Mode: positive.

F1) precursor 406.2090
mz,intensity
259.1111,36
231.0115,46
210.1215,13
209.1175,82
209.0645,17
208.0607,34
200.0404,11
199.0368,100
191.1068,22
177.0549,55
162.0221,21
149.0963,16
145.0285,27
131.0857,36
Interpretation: Ion formula C18H32NO9+; adduct and structure open. Class: Fatty Acyls. Eluted at 1.9 min.
Peaks:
m/z 209.1175 C12H17O3+
m/z 208.0607 C10H10NO4+
m/z 191.1068 C12H15O2+
m/z 177.0549 C10H9O3+
m/z 149.0963 C10H13O+
m/z 145.0285 C9H5O2+
m/z 131.0857 C10H11+

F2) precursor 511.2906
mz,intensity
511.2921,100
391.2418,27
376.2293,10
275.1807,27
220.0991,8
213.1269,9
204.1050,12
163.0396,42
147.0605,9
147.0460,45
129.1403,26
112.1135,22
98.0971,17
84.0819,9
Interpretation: Best ion formula, uncertain: C28H39N4O5+. This scan alone may not settle the call. Eluted at 1.9 min.

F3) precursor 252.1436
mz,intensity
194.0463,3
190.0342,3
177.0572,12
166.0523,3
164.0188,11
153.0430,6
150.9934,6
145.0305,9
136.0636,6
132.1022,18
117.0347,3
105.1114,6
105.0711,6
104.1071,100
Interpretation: Fragments with one fitting formula: 132.1022 C6H14NO2+, 104.1071 C5H14NO+. Commonly read as 104.1071 (choline), though other structures fit. Ranked ion formulas (unconfirmed): C10H22NO6+ (score 0.12, explains 33%). Eluted at 1.9 min.

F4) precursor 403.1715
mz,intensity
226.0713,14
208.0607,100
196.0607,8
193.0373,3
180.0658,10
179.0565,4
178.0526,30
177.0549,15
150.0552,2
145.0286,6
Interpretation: Likely formula C17H23NO9 ([M+NH4]+, ion C17H27N2O9+). Eluted at 2.0 min.
Peaks:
m/z 226.0713 C10H12NO5+
m/z 208.0607 C10H10NO4+
m/z 196.0607 C9H10NO4+
m/z 180.0658 C9H10NO3+
m/z 177.0549 C10H9O3+
m/z 145.0286 C9H5O2+

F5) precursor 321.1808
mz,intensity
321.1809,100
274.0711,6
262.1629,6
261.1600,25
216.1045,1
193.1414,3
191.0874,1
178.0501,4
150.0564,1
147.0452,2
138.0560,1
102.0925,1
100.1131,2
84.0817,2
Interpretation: Precursor loses C2H4O2 to 261.1600. Ranked ion formulas (unconfirmed): C17H25N2O4+ (score 0.13, explains 36%). Eluted at 2.0 min.

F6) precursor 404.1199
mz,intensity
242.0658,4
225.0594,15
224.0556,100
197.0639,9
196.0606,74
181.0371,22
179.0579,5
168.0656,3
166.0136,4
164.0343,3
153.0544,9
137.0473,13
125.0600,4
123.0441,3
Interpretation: [M+H]+ of C16H21NO11; a weak lead is COc1ccc2c(c1OC)OC(OC1OC(CO)C(O)C(O)C1O)C(=O)N2O or something close to it. Class: Organooxygen compounds. Eluted at 2.0 min.
Ranked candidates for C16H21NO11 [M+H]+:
COc1ccc2c(c1OC)OC(OC1OC(CO)C(O)C(O)C1O)C(=O)N2O: 58%
COc1cc2c(cc1OC)N(O)C(=O)C(OC1OC(CO)C(O)C(O)C1O)O2 (in silico): 3%
something else: 39%
Peaks:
m/z 224.0556 C10H10NO5+
m/z 196.0606 C9H10NO4+
m/z 181.0371 C8H7NO4+•
m/z 153.0544 C8H9O3+
m/z 137.0473 C7H7NO2+•

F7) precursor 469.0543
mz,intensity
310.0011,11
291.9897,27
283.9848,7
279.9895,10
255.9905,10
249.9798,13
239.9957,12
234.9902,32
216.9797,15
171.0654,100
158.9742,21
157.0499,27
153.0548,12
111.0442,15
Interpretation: Fragments with one fitting formula: 153.0548 C8H9O3+, 111.0442 C6H7O2+. Ranked ion formulas (unconfirmed): C18H17N2O11S+ (score 0.11, explains 97%). Eluted at 2.1 min.

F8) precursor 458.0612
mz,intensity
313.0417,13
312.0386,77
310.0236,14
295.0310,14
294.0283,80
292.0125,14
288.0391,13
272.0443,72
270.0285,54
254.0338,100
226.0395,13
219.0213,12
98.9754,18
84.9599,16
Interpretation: Ranked ion formulas (unconfirmed): C14H22NO12P2+ (score 0.15, explains 96%). Eluted at 2.1 min.

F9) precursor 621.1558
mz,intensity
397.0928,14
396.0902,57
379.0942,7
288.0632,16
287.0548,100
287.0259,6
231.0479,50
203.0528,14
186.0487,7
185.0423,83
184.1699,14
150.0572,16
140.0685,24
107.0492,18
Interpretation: Fragments with one fitting formula: 107.0492 C7H7O+. Eluted at 2.1 min.

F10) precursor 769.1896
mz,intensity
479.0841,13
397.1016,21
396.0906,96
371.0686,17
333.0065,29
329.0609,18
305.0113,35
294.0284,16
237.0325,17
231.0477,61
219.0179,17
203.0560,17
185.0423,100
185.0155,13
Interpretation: Best ion formula, uncertain: C30H38N2NaO20+. This scan alone may not settle the call. Eluted at 2.1 min.
Peaks:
m/z 396.0906 C15H19NNaO10+
m/z 231.0477 C7H12NaO7+
m/z 203.0560 C8H11O6+
m/z 185.0423 C6H10NaO5+

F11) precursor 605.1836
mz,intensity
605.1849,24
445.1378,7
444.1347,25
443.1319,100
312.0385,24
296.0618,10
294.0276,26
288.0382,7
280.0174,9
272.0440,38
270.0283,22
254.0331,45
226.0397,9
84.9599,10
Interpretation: Likely formula C27H34O14 ([M+Na]+, ion C27H34NaO14+). Eluted at 2.1 min.
Peaks:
m/z 605.1849 C27H34NaO14+ precursor
m/z 443.1319 C21H24NaO9+

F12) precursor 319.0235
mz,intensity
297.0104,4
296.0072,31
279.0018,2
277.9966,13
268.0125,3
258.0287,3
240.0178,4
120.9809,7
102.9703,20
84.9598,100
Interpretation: Likely calcium adduct ion: CaC12H11N2O6+. Eluted at 2.1 min.

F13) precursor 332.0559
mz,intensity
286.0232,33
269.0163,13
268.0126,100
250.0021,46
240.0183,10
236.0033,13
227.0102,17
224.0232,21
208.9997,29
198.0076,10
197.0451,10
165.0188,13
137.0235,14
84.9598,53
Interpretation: Reads as metal adduct ion. Eluted at 2.2 min.

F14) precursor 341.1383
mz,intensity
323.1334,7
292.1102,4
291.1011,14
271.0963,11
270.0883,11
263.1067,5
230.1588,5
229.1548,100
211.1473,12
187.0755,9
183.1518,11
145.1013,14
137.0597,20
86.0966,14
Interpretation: Fragments with one fitting formula: 145.1013 C11H13+, 86.0966 C5H12N+. Ranked ion formulas (unconfirmed): C12H25N2O7S+ (score 0.09, explains 69%). Eluted at 2.2 min.

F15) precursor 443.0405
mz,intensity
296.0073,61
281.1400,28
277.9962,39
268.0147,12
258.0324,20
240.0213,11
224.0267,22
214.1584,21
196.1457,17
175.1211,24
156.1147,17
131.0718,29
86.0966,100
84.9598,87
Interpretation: Fragments with one fitting formula: 86.0966 C5H12N+. Commonly read as 86.0966 (leucine or isoleucine immonium), though other structures fit. Eluted at 2.2 min.

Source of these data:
Organism or sample type: Zea mays
Mass spectrometer: Q-Exactive
Preparation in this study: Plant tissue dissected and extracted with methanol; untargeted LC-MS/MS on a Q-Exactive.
Sample: extract: methanol; treatment: untreated control; material: corn plant tissue
Data set: Corn-Bacillus Interaction V
